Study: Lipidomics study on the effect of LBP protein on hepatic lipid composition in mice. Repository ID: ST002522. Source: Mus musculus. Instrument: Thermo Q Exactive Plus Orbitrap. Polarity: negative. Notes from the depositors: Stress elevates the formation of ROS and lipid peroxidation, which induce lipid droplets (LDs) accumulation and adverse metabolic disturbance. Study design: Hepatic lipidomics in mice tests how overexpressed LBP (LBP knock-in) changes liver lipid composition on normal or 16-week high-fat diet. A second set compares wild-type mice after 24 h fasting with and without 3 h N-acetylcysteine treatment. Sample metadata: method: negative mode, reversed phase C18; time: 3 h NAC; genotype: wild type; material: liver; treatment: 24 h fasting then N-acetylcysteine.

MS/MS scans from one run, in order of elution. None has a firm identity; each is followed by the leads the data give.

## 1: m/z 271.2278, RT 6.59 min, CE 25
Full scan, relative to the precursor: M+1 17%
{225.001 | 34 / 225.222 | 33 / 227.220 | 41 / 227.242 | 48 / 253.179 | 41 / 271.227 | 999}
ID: Ion formula probably C16H31O3-.

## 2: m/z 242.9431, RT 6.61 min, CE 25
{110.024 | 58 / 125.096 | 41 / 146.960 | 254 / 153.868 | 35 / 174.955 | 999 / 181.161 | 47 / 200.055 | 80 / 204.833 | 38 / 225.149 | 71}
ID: Likely inorganic or metal-containing ion. This scan alone may not settle the call. The spectrum may be mixed.

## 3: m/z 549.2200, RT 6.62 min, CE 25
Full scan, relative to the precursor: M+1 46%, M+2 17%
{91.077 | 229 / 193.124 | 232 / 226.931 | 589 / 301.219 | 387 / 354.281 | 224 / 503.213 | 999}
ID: Neutral losses: CH2O2 to 503.213. No formula scored well. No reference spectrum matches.

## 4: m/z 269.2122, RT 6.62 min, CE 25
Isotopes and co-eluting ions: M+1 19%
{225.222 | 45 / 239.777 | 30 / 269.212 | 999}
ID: Ion formula C16H29O3-; adduct and structure open. This scan alone may not settle the call.
Annotated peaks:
269.212 C16H29O3- (precursor)
225.222 C15H29O-

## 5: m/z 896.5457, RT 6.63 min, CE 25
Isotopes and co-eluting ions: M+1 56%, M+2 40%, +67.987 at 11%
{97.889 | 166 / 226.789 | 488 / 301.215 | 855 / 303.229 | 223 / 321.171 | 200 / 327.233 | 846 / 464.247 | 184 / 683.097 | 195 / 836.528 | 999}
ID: Ion formula probably C51H79NO10P-.

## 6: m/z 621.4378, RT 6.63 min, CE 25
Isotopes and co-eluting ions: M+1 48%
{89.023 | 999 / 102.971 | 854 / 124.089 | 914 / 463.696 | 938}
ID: Ion formula probably C36H61O8-. This scan alone may not settle the call.
Chance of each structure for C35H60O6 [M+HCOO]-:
Daucosterol, CCC(CCC(C)C1CCC2C3CC=C4CC(OC5OC(CO)C(O)C(O)C5O)CCC4(C)C3CCC12C)C(C)C, p=35%
other, p=65%
Annotated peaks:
89.023 C3H5O3-

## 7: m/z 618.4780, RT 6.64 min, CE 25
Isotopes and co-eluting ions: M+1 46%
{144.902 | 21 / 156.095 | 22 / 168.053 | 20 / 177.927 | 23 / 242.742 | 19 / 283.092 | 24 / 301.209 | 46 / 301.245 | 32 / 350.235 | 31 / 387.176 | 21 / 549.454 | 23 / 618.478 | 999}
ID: Ion formula probably C34H68NO6S-. This scan alone may not settle the call.

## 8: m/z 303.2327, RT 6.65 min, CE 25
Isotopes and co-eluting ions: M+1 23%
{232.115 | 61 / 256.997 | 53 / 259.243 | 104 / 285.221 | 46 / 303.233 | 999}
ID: Ion formula probably C20H31O2-. Class: Fatty Acyls. Possibly formed in the source.
Annotated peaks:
303.233 C20H31O2- (precursor)
285.221 C20H29O-
259.243 C19H31-

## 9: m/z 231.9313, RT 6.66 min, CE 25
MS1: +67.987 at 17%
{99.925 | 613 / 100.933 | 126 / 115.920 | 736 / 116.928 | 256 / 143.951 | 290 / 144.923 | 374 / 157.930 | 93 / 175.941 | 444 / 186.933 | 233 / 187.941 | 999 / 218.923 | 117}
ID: Likely inorganic or metal-containing ion.

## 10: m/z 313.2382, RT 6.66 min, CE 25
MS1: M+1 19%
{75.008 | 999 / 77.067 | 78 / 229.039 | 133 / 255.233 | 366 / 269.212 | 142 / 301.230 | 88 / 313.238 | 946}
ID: C18H33O4-; most likely C18H34O4 as [M-H]-. No structure assigned.

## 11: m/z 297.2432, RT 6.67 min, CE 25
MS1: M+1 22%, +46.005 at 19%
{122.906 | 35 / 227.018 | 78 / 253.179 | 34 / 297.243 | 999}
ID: Ion formula probably C18H33O3-. This scan alone may not settle the call.

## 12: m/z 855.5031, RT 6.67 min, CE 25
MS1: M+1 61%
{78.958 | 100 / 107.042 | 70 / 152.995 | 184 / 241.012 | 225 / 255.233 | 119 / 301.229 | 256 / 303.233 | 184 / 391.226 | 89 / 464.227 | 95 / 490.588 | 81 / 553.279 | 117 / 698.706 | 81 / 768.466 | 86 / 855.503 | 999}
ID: Ion formula C45H76O13P-; adduct and structure open. Class: Glycerophospholipids.
Annotated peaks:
855.503 C45H76O13P- (precursor)
553.279 C25H46O11P-
391.226 C19H36O6P-
303.233 C20H31O2-
255.233 C16H31O2-
241.012 C6H10O8P-
152.995 C3H6O5P-

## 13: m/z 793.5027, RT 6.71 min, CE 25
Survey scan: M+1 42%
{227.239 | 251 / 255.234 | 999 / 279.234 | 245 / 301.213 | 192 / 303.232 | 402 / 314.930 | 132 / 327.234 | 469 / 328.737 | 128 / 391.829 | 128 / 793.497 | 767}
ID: Ion formula C44H74O10P-; adduct and structure open.

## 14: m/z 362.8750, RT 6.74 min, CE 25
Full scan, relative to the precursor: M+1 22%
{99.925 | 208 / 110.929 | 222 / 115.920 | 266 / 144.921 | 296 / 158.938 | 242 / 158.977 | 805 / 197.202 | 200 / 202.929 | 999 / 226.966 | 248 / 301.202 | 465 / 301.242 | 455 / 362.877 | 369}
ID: Likely inorganic or metal-containing ion.

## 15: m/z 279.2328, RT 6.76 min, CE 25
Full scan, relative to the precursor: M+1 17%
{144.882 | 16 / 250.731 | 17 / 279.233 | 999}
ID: Ion formula C18H31O2-; adduct and structure open. Possibly formed in the source.

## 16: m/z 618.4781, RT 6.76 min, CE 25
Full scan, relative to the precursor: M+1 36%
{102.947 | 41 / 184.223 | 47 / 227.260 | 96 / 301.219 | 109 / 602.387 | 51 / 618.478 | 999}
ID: Ion formula probably C34H68NO6S-. This scan alone may not settle the call.
